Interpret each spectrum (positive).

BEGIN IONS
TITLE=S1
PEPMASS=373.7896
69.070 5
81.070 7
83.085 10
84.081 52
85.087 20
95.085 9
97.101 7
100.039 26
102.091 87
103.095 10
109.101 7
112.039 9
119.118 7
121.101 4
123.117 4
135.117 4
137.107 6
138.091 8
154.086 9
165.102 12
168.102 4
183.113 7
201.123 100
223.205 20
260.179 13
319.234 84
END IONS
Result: Fragments with one fitting formula: 154.086 C8H12NO2+, 137.107 C8H13N2+, 119.118 C5H15N2O+, 112.039 C5H6NO2+, 109.101 C8H13+, 100.039 C4H6NO2+, 97.101 C7H13+, 95.085 C7H11+, 84.081 C5H10N+, 83.085 C6H11+, 81.070 C6H9+, 69.070 C5H9+. Often a marker: 84.081 (lysine or pipecolate immonium); isomers are possible. Retention 11.8 min.

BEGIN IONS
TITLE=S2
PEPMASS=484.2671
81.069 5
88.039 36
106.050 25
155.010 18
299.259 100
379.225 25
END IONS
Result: Tentatively the lipid LPS 15:0 (C21H42NO9P, [M+H]+). Confidence 0.57. Retention 11.8 min.
Peak formulas, by exact mass: 81.069 C6H9+ | 88.039 C3H6NO2+ | 106.050 C3H8NO3+ | 155.010 C3H8O5P+ | 299.259 C18H35O3+ | 379.225 C18H36O6P+

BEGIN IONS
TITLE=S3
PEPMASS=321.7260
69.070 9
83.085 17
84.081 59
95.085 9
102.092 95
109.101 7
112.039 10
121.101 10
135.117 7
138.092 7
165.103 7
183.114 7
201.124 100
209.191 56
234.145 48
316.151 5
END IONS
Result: Fragments with one fitting formula: 121.101 C9H13+, 112.039 C5H6NO2+, 109.101 C8H13+, 102.092 C5H12NO+, 95.085 C7H11+, 84.081 C5H10N+, 83.085 C6H11+, 69.070 C5H9+. Often a marker: 84.081 (lysine or pipecolate immonium); isomers are possible. Retention 12.0 min.

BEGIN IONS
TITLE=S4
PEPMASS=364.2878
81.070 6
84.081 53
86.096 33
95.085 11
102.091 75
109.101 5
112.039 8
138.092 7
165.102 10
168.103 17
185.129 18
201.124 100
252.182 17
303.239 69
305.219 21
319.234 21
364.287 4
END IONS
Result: Fragments with one fitting formula: 138.092 C8H12NO+, 112.039 C5H6NO2+, 95.085 C7H11+, 86.096 C5H12N+, 84.081 C5H10N+, 81.070 C6H9+. Often a marker: 86.096 (leucine or isoleucine immonium), 84.081 (lysine or pipecolate immonium); isomers are possible. Retention 12.1 min.

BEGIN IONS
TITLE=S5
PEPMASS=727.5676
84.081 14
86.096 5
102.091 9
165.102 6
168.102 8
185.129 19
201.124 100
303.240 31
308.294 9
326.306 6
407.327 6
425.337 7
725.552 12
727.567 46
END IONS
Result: Fragments with one fitting formula: 86.096 C5H12N+, 84.081 C5H10N+. Retention 12.1 min.

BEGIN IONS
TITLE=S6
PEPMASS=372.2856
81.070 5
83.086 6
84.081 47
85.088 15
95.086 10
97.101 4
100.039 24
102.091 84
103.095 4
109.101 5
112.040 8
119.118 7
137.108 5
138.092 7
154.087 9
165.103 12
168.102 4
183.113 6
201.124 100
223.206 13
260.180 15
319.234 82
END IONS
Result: Tentative composition C19H38N3O4+. Confidence 0.56. Retention 12.1 min.
Peak formulas, by exact mass: 81.070 C6H9+ | 83.086 C6H11+ | 84.081 C5H10N+ | 95.086 C7H11+ | 97.101 C7H13+ | 100.039 C4H6NO2+ | 102.091 C5H12NO+ | 109.101 C8H13+ | 112.040 C5H6NO2+ | 119.118 C5H15N2O+ | 137.108 C8H13N2+ | 138.092 C8H12NO+ | 154.087 C8H12NO2+ | 168.102 C9H14NO2+ | 183.113 C9H15N2O2+ | 223.206 C15H27O+

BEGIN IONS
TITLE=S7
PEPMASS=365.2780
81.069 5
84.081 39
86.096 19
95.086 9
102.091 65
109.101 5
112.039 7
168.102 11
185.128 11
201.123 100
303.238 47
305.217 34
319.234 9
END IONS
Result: Fragments with one fitting formula: 112.039 C5H6NO2+, 109.101 C8H13+, 95.086 C7H11+, 86.096 C5H12N+, 84.081 C5H10N+. Often a marker: 86.096 (leucine or isoleucine immonium), 84.081 (lysine or pipecolate immonium); isomers are possible. Retention 12.2 min.

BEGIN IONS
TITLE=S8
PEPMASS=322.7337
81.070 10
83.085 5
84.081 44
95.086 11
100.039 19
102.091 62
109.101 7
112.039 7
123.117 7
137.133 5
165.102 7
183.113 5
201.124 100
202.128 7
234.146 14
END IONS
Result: Fragments with one fitting formula: 112.039 C5H6NO2+, 109.101 C8H13+, 100.039 C4H6NO2+, 95.086 C7H11+, 84.081 C5H10N+, 81.070 C6H9+. Often a marker: 84.081 (lysine or pipecolate immonium); isomers are possible. Retention 12.2 min.

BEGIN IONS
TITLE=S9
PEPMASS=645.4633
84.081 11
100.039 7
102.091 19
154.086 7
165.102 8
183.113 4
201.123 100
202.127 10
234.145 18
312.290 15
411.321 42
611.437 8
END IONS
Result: Fragments with one fitting formula: 100.039 C4H6NO2+, 84.081 C5H10N+. Retention 12.2 min.

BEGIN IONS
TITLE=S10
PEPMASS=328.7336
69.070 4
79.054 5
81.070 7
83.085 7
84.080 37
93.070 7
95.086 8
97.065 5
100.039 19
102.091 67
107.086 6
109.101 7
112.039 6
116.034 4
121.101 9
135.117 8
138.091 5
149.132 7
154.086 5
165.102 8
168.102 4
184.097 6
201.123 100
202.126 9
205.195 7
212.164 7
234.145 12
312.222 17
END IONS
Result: Fragments with one fitting formula: 121.101 C9H13+, 112.039 C5H6NO2+, 109.101 C8H13+, 107.086 C8H11+, 100.039 C4H6NO2+, 95.086 C7H11+, 93.070 C7H9+, 84.080 C5H10N+, 83.085 C6H11+, 81.070 C6H9+, 79.054 C6H7+. Often a marker: 84.080 (lysine or pipecolate immonium); isomers are possible. Retention 12.3 min.

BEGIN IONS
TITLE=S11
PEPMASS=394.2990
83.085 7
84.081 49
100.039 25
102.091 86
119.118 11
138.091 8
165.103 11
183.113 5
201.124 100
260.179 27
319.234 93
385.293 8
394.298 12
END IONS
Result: Fragments with one fitting formula: 119.118 C5H15N2O+, 100.039 C4H6NO2+, 84.081 C5H10N+, 83.085 C6H11+. Often a marker: 84.081 (lysine or pipecolate immonium); isomers are possible. Retention 12.4 min.

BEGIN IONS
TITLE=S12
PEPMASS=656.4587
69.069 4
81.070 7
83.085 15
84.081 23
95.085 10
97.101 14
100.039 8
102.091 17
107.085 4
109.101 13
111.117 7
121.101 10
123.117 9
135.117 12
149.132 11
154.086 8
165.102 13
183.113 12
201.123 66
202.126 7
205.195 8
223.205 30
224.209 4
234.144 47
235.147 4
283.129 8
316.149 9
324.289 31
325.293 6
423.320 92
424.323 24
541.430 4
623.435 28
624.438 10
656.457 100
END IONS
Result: Likely formula C33H61N5O8 ([M+H]+, ion C33H62N5O8+). Confidence 0.76. Retention 12.5 min.
Peak formulas, by exact mass: 69.069 C5H9+ | 81.070 C6H9+ | 83.085 C6H11+ | 84.081 C5H10N+ | 95.085 C7H11+ | 97.101 C7H13+ | 100.039 C4H6NO2+ | 102.091 C5H12NO+ | 107.085 C8H11+ | 109.101 C8H13+ | 111.117 C8H15+ | 121.101 C9H13+ | 123.117 C9H15+ | 135.117 C10H15+ | 149.132 C11H17+ | 154.086 C8H12NO2+ | 183.113 C9H15N2O2+ | 205.195 C15H25+ | 223.205 C15H27O+ | 234.144 C9H20N3O4+ | 283.129 C13H19N2O5+ | 316.149 C13H22N3O6+ | 324.289 C20H38NO2+ | 423.320 C24H43N2O4+ | 541.430 C29H57N4O5+ | 656.457 C33H62N5O8+ (precursor)
Structure candidates for C33H61N5O8 [M+H]+, most likely first: CC(C)CCCCCCCCCC=CC(=O)N(O)CCCCCNC(=O)CCC(=O)N(O)CCCCCNC(=O)CCC(=O)NO (0.44) | something else (0.56)

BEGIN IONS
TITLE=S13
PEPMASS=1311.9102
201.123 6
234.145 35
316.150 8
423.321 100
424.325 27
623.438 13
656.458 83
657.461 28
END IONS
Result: Ion formula C66H123N10O16+; adduct and structure open. Retention 12.5 min.

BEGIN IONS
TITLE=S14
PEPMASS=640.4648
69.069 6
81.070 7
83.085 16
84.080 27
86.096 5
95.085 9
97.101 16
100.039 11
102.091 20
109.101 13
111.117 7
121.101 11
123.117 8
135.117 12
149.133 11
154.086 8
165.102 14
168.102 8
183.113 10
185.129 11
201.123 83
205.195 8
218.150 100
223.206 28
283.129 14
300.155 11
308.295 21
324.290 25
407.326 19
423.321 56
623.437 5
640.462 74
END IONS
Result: Likely formula C33H61N5O7 ([M+H]+, ion C33H62N5O7+). Confidence 0.81. Retention 12.6 min.
Peak formulas, by exact mass: 69.069 C5H9+ | 81.070 C6H9+ | 83.085 C6H11+ | 84.080 C5H10N+ | 86.096 C5H12N+ | 95.085 C7H11+ | 97.101 C7H13+ | 100.039 C4H6NO2+ | 102.091 C5H12NO+ | 109.101 C8H13+ | 111.117 C8H15+ | 121.101 C9H13+ | 123.117 C9H15+ | 135.117 C10H15+ | 149.133 C11H17+ | 154.086 C8H12NO2+ | 168.102 C9H14NO2+ | 183.113 C9H15N2O2+ | 185.129 C9H17N2O2+ | 205.195 C15H25+ | 218.150 C9H20N3O3+ | 223.206 C15H27O+ | 283.129 C13H19N2O5+ | 300.155 C13H22N3O5+ | 308.295 C20H38NO+ | 324.290 C20H38NO2+ | 407.326 C24H43N2O3+ | 423.321 C24H43N2O4+ | 623.437 C33H59N4O7+ (loss of NH3) | 640.462 C33H62N5O7+ (precursor)
Structure candidates for C33H61N5O7 [M+H]+, most likely first: CC(C)CCCCCCCCCC=CC(=O)N(O)CCCCCNC(=O)CCC(=O)N(O)CCCCCNC(=O)CCC(N)=O (in silico) (0.14) | CCCCCCCCCCCCC=CC(=O)N(O)CCCCCNC(=O)CCC(=O)N(O)CCCCCNC(=O)CCC(N)=O (in silico) (0.03) | something else (0.83)

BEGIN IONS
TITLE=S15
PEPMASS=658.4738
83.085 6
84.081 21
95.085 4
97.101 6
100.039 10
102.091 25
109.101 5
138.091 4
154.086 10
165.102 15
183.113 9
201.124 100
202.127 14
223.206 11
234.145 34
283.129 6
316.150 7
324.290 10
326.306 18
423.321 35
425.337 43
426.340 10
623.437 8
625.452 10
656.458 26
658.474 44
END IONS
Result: [M+H]+ of C33H63N5O8; a weak lead is Tenacibactin M, CC(C)CCCCCCCCCCCC(=O)N(O)CCCCCNC(=O)CCC(=O)N(O)CCCCCNC(=O)CCC(=O)NO or something close to it. Class: Fatty Acyls. Confidence 0.51. Retention 12.7 min.
Peak formulas, by exact mass: 83.085 C6H11+ | 84.081 C5H10N+ | 95.085 C7H11+ | 97.101 C7H13+ | 100.039 C4H6NO2+ | 102.091 C5H12NO+ | 109.101 C8H13+ | 138.091 C8H12NO+ | 154.086 C8H12NO2+ | 183.113 C9H15N2O2+ | 223.206 C15H27O+ | 234.145 C9H20N3O4+ | 283.129 C13H19N2O5+ | 316.150 C13H22N3O6+ | 324.290 C20H38NO2+ | 326.306 C20H40NO2+ | 423.321 C24H43N2O4+ | 425.337 C24H45N2O4+ | 623.437 C33H59N4O7+ (loss of H2O + NH3) | 658.474 C33H64N5O8+ (precursor)
Structure candidates for C33H63N5O8 [M+H]+, most likely first: Tenacibactin M, CC(C)CCCCCCCCCCCC(=O)N(O)CCCCCNC(=O)CCC(=O)N(O)CCCCCNC(=O)CCC(=O)NO (0.35) | something else (0.65)

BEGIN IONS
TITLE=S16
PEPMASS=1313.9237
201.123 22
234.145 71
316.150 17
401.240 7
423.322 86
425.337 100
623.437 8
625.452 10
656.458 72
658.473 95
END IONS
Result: Tentative composition C66H123N10O16+. What was isolated is the M+2 isotope of that ion. Confidence 0.58. Retention 12.7 min.

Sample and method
Organism: Tenacibaculum
Acquired on: impact II
Extract: Wet
Medium: agar
Strain: Cn-5-34
Study: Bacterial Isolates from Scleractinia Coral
